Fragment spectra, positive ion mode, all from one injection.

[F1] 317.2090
(317.206,42%) C15H29N2O5+ (precursor); (293.859,10%); (281.860,11%); (254.174,8%) C14H24NO3+ (loss of CH5NO2); (128.070,7%) C6H10NO2+;
(114.055,41%) C5H8NO2+; (91.055,11%) C7H7+; (84.081,100%) C5H10N+; (70.066,23%) C4H8N+; (67.055,8%) C5H7+
Call: Tentative composition C15H29N2O5+. This scan alone may not settle the call. Confidence 0.76. Retention 2.9 min.
Possible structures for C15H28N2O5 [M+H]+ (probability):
- 0.25 9-[[(5S)-5-amino-5-carboxypentyl]amino]-9-oxononanoic acid, NC(CCCCNC(=O)CCCCCCCC(=O)O)C(=O)O
- 0.06 9-[[(1S)-5-amino-1-carboxypentyl]amino]-9-oxononanoic acid, NCCCCC(NC(=O)CCCCCCCC(=O)O)C(=O)O (in silico)
- 0.69 none of these

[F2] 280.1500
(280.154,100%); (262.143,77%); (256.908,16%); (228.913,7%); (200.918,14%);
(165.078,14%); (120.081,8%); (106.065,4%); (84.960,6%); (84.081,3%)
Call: Reads as inorganic or metal-containing ion. This scan alone may not settle the call. Confidence 0.78. Retention 2.9 min.

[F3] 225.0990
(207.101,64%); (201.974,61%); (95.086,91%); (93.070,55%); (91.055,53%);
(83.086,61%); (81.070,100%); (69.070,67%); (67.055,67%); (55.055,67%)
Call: Tentative formulas, best first: C9H13N4O3+ 0.15. Low-mass fragments fit 95.086 C7H11+, 93.070 C7H9+, 91.055 C7H7+, 83.086 C6H11+, 81.070 C6H9+, 69.070 C5H9+, 67.055 C5H7+, 55.055 C4H7+. Possible markers: 91.055 (benzyl or tropylium). Retention 2.9 min.

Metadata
Source: Papio
MS platform: Q Exactive
Preparation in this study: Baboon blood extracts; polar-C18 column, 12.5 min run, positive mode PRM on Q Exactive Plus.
Run details: method: polar-C18, positive PRM, Q Exactive Plus; material: blood
Study: Massive UTEP BB Pos PRM 04192019
Repository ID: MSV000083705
